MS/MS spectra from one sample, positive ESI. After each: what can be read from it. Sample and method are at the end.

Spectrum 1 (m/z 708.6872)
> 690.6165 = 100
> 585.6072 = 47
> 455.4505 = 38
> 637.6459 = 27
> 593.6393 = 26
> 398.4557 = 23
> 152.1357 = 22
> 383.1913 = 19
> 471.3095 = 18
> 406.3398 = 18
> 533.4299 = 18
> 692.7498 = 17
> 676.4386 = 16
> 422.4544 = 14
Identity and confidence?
Best ion formula, uncertain: C45H90NO4+. A better scan would help confirm this. Observed at 67.7 min.

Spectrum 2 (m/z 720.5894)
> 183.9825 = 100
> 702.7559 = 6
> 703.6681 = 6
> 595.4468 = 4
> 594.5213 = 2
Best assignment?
Best ion formula, uncertain: C40H83NO7P+. A better scan would help confirm this. Much of the strong signal is not assigned to this ion. Observed at 67.8 min.

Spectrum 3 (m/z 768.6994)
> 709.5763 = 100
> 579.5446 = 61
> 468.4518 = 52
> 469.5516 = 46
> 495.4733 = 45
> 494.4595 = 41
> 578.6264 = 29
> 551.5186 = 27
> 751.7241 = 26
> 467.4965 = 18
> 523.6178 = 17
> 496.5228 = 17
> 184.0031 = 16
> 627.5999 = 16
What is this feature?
Composition C47H92NO6+; not identified further. The selected precursor is its M+2 isotope peak. Observed at 67.9 min.

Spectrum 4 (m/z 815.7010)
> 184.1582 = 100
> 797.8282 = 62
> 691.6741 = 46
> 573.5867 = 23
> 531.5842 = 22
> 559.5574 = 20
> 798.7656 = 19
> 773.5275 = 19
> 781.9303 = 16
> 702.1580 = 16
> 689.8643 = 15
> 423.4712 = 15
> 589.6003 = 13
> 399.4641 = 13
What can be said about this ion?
Best ion formula, uncertain: C47H96N2O6P+. Observed at 67.9 min.

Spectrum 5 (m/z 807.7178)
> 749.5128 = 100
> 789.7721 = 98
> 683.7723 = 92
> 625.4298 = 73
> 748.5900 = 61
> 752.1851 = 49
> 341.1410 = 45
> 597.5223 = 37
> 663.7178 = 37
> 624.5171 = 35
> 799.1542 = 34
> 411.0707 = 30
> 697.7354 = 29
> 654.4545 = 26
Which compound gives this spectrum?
Best ion formula, uncertain: C49H95N2O6+. This ion alone may not settle the call. Observed at 68.0 min.

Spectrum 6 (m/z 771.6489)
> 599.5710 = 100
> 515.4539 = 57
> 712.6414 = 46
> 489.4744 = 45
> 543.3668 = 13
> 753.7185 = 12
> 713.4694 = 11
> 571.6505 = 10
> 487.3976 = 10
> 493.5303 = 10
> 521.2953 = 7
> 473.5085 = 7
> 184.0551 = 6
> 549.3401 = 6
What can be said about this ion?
Best ion formula, uncertain: C47H88NaO6+. A better scan would help confirm this. Observed at 68.0 min.

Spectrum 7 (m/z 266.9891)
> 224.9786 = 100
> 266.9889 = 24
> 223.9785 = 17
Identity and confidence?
Likely inorganic or metal-containing ion. Confidence 0.80. Observed at 68.1 min.

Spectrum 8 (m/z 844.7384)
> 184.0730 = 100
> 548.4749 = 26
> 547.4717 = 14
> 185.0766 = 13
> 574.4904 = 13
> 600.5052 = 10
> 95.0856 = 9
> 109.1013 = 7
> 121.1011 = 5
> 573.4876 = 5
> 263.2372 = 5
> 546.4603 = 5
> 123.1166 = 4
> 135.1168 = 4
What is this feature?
Small ions: 121.1011 C9H13+, 109.1013 C8H13+, 95.0856 C7H11+. No formula scored well. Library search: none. Observed at 68.3 min.

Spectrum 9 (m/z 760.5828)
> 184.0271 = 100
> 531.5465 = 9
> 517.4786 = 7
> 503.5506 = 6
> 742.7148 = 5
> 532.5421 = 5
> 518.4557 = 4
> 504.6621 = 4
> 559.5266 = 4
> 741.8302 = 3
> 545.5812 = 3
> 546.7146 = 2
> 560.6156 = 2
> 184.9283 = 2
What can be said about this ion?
Best ion formula, uncertain: C42H83NO8P+. A better scan would help confirm this. Observed at 68.4 min.

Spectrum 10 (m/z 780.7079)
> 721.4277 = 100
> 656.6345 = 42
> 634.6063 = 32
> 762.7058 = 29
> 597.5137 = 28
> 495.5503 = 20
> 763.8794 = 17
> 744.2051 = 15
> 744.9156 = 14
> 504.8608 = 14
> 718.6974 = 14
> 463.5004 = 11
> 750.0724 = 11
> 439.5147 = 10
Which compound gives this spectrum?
Composition C48H94NO6+; not identified further. A better scan would help confirm this. Observed at 68.4 min.

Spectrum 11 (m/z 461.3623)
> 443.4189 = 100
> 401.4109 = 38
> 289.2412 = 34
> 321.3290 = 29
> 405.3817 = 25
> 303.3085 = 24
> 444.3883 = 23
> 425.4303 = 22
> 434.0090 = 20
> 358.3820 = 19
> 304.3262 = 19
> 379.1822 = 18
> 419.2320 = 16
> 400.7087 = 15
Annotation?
Best ion formula, uncertain: C29H49O4+. A better scan would help confirm this. Observed at 68.5 min.

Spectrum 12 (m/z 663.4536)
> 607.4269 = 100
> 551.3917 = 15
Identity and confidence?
Likely Tris(2,4-di-tert-butylphenyl)phosphate, CC(C)(C)c1ccc(OP(=O)(Oc2ccc(C(C)(C)C)cc2C(C)(C)C)Oc2ccc(C(C)(C)C)cc2C(C)(C)C)c(C(C)(C)C)c1 (C42H63O4P, [M+H]+). Class: Organic phosphoric acids and derivatives. A better scan would help confirm this. Confidence 0.80. Observed at 68.5 min.
Peak assignments: 607.4269 C39H60O3P+ (loss of C3H4O)
Candidates for C42H63O4P [M+H]+, with the chance of each: Tris(2,4-di-tert-butylphenyl)phosphate, CC(C)(C)c1ccc(OP(=O)(Oc2ccc(C(C)(C)C)cc2C(C)(C)C)Oc2ccc(C(C)(C)C)cc2C(C)(C)C)c(C(C)(C)C)c1: 80%; tris(3,5-ditert-butylphenyl) phosphate, CC(C)(C)c1cc(OP(=O)(Oc2cc(C(C)(C)C)cc(C(C)(C)C)c2)Oc2cc(C(C)(C)C)cc(C(C)(C)C)c2)cc(C(C)(C)C)c1: 3%; other: 17%

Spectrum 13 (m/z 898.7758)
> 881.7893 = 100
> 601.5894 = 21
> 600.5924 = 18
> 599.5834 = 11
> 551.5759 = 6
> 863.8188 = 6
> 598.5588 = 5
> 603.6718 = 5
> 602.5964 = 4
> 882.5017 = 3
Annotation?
Best ion formula, uncertain: C57H102NO6+. The selected precursor is its M+2 isotope peak. Observed at 68.7 min.

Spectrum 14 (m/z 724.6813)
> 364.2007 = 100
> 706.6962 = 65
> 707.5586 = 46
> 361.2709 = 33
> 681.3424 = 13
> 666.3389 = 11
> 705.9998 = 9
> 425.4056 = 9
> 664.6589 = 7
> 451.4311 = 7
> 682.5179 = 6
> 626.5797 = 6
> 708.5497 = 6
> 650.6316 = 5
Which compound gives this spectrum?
Best ion formula, uncertain: C45H90NO5+. Observed at 68.7 min.

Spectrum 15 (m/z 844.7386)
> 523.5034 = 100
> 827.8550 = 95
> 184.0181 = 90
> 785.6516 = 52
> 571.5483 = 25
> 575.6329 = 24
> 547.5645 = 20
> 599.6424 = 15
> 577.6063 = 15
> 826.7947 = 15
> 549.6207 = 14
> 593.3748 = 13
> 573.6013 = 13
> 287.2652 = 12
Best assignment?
Best ion formula, uncertain: C53H98NO6+. Observed at 68.9 min.

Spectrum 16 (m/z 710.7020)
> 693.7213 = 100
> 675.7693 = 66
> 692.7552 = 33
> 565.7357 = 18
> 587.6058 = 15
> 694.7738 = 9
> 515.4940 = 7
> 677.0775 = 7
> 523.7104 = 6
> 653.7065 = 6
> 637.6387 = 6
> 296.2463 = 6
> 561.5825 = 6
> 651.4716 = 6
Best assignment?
Best ion formula, uncertain: C45H92NO4+. A better scan would help confirm this. Much of the strong signal is not assigned to this ion. Observed at 68.9 min.

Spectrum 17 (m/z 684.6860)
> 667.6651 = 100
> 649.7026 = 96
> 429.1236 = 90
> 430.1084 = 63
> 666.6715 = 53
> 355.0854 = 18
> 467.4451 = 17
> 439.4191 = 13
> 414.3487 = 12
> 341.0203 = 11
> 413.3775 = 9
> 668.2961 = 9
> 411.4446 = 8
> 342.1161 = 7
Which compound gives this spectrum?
Likely siloxane background ion. A better scan would help confirm this. Confidence 0.93. Observed at 68.9 min.

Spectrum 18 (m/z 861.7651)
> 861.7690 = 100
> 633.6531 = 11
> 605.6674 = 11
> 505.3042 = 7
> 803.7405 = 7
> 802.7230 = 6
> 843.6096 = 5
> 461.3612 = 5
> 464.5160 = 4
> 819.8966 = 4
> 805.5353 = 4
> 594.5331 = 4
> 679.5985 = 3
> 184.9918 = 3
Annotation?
Best ion formula, uncertain: C53H101N2O6+. This ion alone may not settle the call. Observed at 69.0 min.

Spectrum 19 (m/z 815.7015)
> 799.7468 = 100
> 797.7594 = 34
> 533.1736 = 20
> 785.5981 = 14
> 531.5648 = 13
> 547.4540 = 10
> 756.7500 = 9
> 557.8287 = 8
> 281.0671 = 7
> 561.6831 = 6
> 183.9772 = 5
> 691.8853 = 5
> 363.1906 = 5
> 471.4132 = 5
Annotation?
Best ion formula, uncertain: C47H96N2O6P+. Much of the strong signal is not assigned to this ion. Observed at 69.0 min.

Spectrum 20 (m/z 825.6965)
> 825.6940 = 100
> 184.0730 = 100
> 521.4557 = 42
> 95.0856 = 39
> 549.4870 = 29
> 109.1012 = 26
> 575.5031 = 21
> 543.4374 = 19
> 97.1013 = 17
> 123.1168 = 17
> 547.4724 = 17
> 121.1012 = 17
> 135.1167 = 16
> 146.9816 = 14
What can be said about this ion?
Small ions: 135.1167 C10H15+, 123.1168 C9H15+, 121.1012 C9H13+, 109.1012 C8H13+, 97.1013 C7H13+, 95.0856 C7H11+. No formula scored well. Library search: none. Observed at 69.0 min.

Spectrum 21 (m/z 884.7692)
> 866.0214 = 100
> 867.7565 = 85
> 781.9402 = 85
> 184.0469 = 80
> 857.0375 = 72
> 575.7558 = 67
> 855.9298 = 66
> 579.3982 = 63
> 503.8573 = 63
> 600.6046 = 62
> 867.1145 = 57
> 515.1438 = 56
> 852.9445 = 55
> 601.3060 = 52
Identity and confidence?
Best ion formula, uncertain: C56H102NO6+. Observed at 69.1 min.

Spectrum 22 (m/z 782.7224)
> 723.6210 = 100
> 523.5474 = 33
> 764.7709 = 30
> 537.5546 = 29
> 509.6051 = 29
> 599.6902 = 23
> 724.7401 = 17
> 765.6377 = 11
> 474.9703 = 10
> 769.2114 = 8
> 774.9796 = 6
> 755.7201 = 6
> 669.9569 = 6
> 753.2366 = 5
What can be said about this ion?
Best ion formula, uncertain: C48H96NO6+. Observed at 69.1 min.

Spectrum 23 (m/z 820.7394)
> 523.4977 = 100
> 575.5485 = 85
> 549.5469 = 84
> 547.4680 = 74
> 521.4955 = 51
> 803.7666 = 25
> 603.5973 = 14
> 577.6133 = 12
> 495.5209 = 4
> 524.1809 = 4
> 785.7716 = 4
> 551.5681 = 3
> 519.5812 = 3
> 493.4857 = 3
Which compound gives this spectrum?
Composition C51H98NO6+; not identified further. Observed at 69.2 min.

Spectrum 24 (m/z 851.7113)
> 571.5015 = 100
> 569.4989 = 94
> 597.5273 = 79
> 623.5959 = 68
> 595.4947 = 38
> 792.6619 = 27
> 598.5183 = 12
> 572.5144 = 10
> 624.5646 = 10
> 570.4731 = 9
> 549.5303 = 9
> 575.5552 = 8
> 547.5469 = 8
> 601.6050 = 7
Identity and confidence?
Composition C53H96NaO6+; not identified further. A better scan would help confirm this. Observed at 69.2 min.

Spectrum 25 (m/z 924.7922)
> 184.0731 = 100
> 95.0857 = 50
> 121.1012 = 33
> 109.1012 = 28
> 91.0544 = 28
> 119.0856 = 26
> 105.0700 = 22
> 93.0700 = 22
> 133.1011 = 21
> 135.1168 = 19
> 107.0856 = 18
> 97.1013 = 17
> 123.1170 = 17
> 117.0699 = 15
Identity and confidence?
Small ions: 135.1168 C10H15+, 133.1011 C10H13+, 123.1170 C9H15+, 121.1012 C9H13+, 119.0856 C9H11+, 117.0699 C9H9+, 109.1012 C8H13+, 107.0856 C8H11+, 105.0700 C8H9+, 97.1013 C7H13+, 95.0857 C7H11+, 93.0700 C7H9+, 91.0544 C7H7+. No formula scored well. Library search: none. Observed at 69.2 min.

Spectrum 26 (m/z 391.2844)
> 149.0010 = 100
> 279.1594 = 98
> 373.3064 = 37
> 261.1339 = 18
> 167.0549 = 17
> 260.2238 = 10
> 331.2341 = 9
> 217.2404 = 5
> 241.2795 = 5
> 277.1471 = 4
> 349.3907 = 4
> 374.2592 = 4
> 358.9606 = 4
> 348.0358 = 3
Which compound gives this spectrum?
Best ion formula, uncertain: C24H39O4+. Much of the strong signal is not assigned to this ion. Observed at 69.4 min.

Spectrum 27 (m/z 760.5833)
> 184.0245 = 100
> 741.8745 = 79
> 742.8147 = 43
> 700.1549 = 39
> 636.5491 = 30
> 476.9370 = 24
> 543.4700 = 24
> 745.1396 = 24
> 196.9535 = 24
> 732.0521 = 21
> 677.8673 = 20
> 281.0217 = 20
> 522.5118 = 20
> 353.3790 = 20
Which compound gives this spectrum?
A weak lead: PC 34:1, C42H82NO8P, [M+H]+. Observed at 69.4 min.

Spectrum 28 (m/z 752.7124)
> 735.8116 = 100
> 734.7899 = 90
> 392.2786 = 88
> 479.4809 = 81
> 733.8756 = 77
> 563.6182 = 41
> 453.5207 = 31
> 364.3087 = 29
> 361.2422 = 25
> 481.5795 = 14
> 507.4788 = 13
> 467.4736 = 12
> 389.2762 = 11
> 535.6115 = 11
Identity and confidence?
Best ion formula, uncertain: C47H94NO5+. Observed at 69.5 min.

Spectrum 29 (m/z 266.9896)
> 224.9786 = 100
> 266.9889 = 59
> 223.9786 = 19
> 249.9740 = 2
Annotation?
Likely inorganic or metal-containing ion. Confidence 0.80. Observed at 69.5 min.

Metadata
Sample origin: Homo sapiens
Instrument: LTQ Orbitrap Velos
Study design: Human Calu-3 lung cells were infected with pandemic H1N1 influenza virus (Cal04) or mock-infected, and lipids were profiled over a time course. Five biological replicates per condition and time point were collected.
Run details: treatment: pandemic H1N1 influenza virus (Cal04); time: 7 h; material: cultured lung cells, lipid extract; method: lipidomics LC-MS/MS, positive mode, C18 column, LTQ Orbitrap Velos; strain: Calu-3; extract: MPLEx chloroform/methanol, organic phase (lipids)
Study: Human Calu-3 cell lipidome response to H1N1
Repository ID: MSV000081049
